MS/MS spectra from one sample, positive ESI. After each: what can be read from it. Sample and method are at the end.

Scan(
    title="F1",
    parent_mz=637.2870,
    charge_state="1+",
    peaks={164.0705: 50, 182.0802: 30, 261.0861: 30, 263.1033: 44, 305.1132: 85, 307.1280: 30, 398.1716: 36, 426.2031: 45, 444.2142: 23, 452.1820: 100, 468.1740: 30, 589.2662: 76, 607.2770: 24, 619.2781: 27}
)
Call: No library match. No confident formula. Losses from the precursor: H2O to 619.2781, CH2O to 607.2770. It comes off at 5.3 min.

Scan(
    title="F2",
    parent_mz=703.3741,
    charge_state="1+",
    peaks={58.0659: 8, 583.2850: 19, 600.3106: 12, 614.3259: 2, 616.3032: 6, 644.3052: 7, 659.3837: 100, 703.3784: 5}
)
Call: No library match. Ranked ion formulas (unconfirmed): C44H51N2O6+ 0.11. It comes off at 5.3 min.

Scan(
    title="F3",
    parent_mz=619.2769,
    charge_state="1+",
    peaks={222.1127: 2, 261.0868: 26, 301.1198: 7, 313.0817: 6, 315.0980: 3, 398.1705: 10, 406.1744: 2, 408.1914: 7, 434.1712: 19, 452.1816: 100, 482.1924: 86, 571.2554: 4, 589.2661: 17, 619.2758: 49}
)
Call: C33H39N4O8+; most likely C33H38N4O8 as [M+H]+. No structure assigned. Confidence 0.72. It comes off at 5.3 min.
Peaks: 619.2758 C33H39N4O8+ precursor; 589.2661 C32H37N4O7+ (loss of CH2O); 482.1924 C25H28N3O7+ (loss of C8H11NO); 452.1816 C24H26N3O6+ (loss of C9H13NO2); 434.1712 C24H24N3O5+ (loss of C9H15NO3); 408.1914 C23H26N3O4+; 398.1705 C21H24N3O5+; 313.0817 C16H13N2O5+; 261.0868 C13H13N2O4+

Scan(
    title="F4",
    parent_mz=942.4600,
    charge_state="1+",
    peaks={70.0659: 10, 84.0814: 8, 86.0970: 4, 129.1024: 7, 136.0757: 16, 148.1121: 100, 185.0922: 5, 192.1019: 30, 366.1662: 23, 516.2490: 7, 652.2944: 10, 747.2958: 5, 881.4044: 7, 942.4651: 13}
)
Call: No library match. No confident formula. Low-mass fragments fit 148.1121 C10H14N+, 136.0757 C8H10NO+, 129.1024 C6H13N2O+. It comes off at 5.3 min.

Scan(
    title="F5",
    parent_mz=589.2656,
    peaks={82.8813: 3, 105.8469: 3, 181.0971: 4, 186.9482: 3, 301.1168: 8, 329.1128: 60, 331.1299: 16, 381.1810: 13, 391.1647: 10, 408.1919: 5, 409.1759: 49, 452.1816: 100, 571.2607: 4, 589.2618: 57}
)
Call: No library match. Ranked ion formulas (unconfirmed): C32H37N4O7+ 0.14. It comes off at 5.3 min.

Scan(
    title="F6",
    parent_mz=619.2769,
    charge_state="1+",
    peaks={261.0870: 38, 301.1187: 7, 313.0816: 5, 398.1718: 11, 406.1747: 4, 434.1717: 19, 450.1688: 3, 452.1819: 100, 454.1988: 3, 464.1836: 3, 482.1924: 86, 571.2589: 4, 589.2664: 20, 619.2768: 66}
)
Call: C33H39N4O8+; most likely C33H38N4O8 as [M+H]+. No structure assigned. Confidence 0.72. It comes off at 5.3 min.
Peaks: 619.2768 C33H39N4O8+ precursor; 589.2664 C32H37N4O7+ (loss of CH2O); 482.1924 C25H28N3O7+ (loss of C8H11NO); 452.1819 C24H26N3O6+ (loss of C9H13NO2); 434.1717 C24H24N3O5+ (loss of C9H15NO3); 398.1718 C21H24N3O5+; 313.0816 C16H13N2O5+; 301.1187 C16H17N2O4+; 261.0870 C13H13N2O4+

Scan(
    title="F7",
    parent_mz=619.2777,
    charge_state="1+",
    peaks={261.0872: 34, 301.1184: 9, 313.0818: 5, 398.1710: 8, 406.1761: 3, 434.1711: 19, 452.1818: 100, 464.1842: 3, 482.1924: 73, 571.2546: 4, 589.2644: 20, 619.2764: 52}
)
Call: C33H39N4O8+; most likely C33H38N4O8 as [M+H]+. No structure assigned. Confidence 0.71. It comes off at 5.3 min.
Peaks: 619.2764 C33H39N4O8+ precursor; 482.1924 C25H28N3O7+ (loss of C8H11NO); 452.1818 C24H26N3O6+ (loss of C9H13NO2); 434.1711 C24H24N3O5+ (loss of C9H15NO3); 398.1710 C21H24N3O5+; 313.0818 C16H13N2O5+; 301.1184 C16H17N2O4+; 261.0872 C13H13N2O4+

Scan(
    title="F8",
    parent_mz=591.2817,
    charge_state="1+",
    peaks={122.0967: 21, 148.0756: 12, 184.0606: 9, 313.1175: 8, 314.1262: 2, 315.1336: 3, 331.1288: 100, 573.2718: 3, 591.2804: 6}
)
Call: C32H39N4O7+; most likely C32H38N4O7 as [M+H]+. No structure assigned. Confidence 0.83. It comes off at 5.3 min.
Peaks: 591.2804 C32H39N4O7+ precursor; 331.1288 C17H19N2O5+; 184.0606 C8H10NO4+; 148.0756 C9H10NO+; 122.0967 C8H12N+

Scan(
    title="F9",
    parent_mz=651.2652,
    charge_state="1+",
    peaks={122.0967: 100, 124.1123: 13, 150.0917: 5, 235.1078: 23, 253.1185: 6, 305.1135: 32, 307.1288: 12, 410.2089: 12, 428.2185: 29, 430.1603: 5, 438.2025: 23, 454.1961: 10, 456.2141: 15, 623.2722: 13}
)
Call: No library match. No confident formula. Losses from the precursor: CO to 623.2722. Low-mass fragments fit 150.0917 C9H12NO+, 124.1123 C8H14N+, 122.0967 C8H12N+. It comes off at 5.4 min.

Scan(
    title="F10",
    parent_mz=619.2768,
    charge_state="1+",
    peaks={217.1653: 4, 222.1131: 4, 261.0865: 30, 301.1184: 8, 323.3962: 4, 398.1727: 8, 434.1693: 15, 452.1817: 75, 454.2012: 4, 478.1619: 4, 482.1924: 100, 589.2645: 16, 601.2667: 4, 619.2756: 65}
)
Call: C33H39N4O8+; most likely C33H38N4O8 as [M+H]+. No structure assigned. Confidence 0.71. It comes off at 5.3 min.
Peaks: 619.2756 C33H39N4O8+ precursor; 482.1924 C25H28N3O7+ (loss of C8H11NO); 452.1817 C24H26N3O6+ (loss of C9H13NO2); 434.1693 C21H26N2O8+•; 301.1184 C16H17N2O4+; 261.0865 C13H13N2O4+

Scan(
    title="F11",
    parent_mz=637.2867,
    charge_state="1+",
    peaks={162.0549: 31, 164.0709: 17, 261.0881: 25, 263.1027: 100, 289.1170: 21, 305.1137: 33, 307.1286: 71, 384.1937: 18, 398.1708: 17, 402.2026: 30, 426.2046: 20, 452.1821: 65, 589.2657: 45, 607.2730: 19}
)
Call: Best ion formula, uncertain: C32H45O13+. A better scan would help confirm this. Much of the strong signal is not assigned to this ion. It comes off at 5.3 min.

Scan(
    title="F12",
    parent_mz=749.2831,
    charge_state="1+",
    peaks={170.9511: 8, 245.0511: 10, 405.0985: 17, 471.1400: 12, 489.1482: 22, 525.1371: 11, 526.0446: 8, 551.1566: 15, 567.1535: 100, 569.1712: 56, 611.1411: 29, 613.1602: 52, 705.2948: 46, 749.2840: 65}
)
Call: C31H50NaO19+; most likely C31H50O19 as [M+Na]+. No structure assigned. This ion alone may not settle the call. Confidence 0.87. It comes off at 5.3 min.
Peaks: 749.2840 C31H50NaO19+ precursor; 705.2948 C30H50NaO17+ (loss of CO2); 567.1535 C20H32NaO17+ (loss of C11H18O2); 405.0985 C23H17O7+; 245.0511 C6H13O10+

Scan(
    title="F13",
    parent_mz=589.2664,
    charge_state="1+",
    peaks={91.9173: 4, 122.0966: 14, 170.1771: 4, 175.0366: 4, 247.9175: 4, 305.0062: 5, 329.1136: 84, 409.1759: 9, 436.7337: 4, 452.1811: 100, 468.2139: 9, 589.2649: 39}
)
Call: C32H37N4O7+; most likely C32H36N4O7 as [M+H]+. No structure assigned. A better scan would help confirm this. Confidence 0.71. It comes off at 5.4 min.
Peaks: 589.2649 C32H37N4O7+ precursor; 468.2139 C25H30N3O6+ (loss of C7H7NO); 452.1811 C24H26N3O6+ (loss of C8H11NO); 409.1759 C23H25N2O5+ (loss of C9H12N2O2); 329.1136 C17H17N2O5+; 122.0966 C8H12N+

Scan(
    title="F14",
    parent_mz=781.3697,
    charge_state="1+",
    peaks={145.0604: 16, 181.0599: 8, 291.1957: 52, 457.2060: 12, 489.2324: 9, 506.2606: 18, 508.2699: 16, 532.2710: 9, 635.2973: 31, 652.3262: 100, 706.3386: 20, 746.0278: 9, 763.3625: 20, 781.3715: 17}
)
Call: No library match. No confident formula. Losses from the precursor: C2H5NO2 to 706.3386. It comes off at 5.4 min.

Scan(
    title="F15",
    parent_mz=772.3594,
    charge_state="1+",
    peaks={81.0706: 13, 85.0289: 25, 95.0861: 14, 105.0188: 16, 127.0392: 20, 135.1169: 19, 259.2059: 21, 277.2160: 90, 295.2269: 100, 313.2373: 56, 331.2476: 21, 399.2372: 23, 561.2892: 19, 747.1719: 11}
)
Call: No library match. No confident formula. Low-mass fragments fit 135.1169 C10H15+, 127.0392 C6H7O3+, 105.0188 C3H5O4+, 95.0861 C7H11+, 85.0289 C4H5O2+. It comes off at 5.3 min.

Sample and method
Source given for the study: Viridiplantae
Acquired on: Orbitrap Fusion
Study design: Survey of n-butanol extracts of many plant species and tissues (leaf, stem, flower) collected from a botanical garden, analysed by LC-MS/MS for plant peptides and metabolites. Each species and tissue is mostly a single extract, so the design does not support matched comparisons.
Setting: botanical garden, adult live plants
Project: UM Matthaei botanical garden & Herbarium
Keywords: Plant peptides
